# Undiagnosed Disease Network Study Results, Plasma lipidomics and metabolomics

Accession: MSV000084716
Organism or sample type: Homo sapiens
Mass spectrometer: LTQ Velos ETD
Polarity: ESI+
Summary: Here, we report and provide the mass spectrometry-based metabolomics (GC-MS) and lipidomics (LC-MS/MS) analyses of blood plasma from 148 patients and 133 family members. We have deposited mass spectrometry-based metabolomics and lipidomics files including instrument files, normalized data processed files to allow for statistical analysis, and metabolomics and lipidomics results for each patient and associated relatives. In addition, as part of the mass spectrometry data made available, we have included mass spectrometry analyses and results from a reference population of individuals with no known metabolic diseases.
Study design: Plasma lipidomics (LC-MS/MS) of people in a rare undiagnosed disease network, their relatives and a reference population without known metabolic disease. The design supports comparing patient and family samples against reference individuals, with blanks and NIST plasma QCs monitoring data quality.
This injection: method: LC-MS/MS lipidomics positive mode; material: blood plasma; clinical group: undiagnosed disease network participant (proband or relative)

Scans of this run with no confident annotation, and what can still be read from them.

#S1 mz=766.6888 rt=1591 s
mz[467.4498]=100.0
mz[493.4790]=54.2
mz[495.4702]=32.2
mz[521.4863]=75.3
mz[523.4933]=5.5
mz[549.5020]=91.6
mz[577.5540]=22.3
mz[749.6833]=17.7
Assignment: Tentative composition C47H92NO6+. Some main peaks are unassigned, so the spectrum may be mixed.

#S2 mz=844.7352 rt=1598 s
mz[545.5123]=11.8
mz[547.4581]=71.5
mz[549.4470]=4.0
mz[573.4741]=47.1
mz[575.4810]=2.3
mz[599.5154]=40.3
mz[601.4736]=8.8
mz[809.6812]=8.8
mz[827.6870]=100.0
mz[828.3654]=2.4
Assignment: Composition C53H98NO6+; not identified further.

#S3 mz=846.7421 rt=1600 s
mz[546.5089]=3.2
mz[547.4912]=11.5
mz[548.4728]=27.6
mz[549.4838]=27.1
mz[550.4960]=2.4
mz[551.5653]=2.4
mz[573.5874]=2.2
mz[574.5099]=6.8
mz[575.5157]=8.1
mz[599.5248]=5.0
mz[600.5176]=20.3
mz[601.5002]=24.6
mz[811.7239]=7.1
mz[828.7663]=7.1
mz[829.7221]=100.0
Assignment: Tentative composition C53H98NO6+. What was isolated is the M+2 isotope of that ion.

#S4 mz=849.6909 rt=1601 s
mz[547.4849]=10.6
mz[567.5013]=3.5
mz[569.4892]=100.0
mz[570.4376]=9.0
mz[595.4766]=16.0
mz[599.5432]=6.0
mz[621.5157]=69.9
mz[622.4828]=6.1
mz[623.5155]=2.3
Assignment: Tentative composition C53H94NaO6+.
Peaks:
m/z 569.4892 C36H66NaO3+

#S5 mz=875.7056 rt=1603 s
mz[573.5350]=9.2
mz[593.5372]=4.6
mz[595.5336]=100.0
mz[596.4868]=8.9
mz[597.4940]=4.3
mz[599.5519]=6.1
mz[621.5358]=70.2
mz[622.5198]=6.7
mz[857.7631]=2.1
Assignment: Composition C55H96NaO6+; not identified further. This scan alone may not settle the call.

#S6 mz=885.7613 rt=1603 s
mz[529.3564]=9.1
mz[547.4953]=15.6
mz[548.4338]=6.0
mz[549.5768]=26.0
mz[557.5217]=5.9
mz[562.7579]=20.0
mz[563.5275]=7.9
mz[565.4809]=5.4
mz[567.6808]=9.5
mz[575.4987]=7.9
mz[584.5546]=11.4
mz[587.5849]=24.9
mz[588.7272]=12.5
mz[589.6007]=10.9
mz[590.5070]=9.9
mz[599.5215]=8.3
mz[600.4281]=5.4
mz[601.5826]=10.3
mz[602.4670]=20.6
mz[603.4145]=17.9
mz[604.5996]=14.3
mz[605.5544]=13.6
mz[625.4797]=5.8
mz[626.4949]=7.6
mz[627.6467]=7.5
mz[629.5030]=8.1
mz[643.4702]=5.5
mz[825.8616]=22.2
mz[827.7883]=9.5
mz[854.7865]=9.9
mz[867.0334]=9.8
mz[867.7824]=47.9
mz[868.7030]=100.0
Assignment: Tentative composition C55H101N2O6+. This ion alone may not settle the call.

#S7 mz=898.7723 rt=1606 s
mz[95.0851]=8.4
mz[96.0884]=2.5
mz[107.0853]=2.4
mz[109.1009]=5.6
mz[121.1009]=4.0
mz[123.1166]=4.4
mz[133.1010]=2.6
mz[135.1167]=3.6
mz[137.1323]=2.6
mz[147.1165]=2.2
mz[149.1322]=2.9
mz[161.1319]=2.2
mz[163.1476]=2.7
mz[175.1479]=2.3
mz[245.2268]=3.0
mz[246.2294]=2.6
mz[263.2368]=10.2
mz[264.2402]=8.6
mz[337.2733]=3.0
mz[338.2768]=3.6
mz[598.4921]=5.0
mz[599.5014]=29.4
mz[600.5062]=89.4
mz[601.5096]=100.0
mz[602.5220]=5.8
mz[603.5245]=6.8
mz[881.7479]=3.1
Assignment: Tentative composition C57H102NO6+. What was isolated is the M+2 isotope of that ion.

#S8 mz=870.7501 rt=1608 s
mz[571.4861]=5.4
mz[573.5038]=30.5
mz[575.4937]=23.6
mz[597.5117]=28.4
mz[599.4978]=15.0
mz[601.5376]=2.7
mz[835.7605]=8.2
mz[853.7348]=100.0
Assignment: Tentative composition C55H100NO6+.

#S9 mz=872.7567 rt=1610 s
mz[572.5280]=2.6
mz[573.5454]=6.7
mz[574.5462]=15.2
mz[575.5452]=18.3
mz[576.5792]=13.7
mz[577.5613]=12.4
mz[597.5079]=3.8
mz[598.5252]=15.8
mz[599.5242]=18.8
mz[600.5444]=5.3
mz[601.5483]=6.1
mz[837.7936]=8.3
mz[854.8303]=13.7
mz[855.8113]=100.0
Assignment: Tentative composition C55H100NO6+. What was isolated is the M+2 isotope of that ion.

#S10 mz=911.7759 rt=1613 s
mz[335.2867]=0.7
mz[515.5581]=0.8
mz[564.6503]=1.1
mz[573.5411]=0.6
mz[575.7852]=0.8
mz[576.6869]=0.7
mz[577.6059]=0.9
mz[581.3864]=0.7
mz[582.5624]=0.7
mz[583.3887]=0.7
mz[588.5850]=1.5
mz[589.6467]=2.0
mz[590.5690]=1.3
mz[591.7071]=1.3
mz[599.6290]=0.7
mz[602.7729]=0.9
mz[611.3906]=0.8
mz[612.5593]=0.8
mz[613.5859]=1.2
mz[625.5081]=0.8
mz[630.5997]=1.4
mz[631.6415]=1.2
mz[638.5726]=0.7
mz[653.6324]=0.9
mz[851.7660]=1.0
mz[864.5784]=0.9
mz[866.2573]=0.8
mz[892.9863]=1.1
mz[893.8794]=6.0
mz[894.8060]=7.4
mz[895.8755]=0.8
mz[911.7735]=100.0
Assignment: Tentative composition C57H103N2O6+. This ion alone may not settle the call.

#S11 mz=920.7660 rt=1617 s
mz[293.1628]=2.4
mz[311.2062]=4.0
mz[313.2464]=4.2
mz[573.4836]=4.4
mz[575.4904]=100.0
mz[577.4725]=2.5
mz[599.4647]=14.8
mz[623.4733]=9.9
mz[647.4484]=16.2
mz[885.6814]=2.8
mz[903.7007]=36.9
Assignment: Tentative composition C59H102NO6+. (p = 0.75).
Peaks:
m/z 575.4904 C36H65NO4+•
m/z 599.4647 C38H63O5+

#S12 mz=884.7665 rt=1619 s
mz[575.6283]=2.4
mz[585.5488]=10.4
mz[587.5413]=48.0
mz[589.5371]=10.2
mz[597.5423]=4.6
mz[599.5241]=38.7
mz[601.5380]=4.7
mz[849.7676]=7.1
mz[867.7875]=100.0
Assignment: Tentative composition C56H102NO6+. This scan alone may not settle the call.

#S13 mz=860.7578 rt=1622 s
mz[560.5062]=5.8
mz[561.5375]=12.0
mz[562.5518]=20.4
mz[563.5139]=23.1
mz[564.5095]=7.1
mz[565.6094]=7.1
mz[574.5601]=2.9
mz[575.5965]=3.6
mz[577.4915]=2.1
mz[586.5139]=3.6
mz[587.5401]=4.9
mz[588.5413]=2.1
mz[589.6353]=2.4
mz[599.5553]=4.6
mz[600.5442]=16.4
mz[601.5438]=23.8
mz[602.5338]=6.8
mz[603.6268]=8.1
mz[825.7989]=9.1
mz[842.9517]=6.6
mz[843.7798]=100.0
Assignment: Composition C54H100NO6+; not identified further. What was isolated is the M+2 isotope of that ion.

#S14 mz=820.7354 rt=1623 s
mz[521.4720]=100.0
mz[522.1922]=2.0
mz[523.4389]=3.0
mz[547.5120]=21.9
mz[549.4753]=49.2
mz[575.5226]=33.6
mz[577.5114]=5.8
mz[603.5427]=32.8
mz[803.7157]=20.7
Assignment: Tentative composition C51H98NO6+.

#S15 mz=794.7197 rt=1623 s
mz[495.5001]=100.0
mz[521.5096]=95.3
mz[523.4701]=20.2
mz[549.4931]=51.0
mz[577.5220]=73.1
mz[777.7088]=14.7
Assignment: Tentative composition C49H96NO6+.

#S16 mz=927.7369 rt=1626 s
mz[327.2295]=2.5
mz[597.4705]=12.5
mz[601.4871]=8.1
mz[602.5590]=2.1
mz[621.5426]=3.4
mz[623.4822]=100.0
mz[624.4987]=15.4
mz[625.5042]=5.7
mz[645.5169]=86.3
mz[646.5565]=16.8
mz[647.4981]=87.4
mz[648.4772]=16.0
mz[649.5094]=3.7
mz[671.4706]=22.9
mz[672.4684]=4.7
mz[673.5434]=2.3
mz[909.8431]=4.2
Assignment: Composition C59H100NaO6+; not identified further. This scan alone may not settle the call.
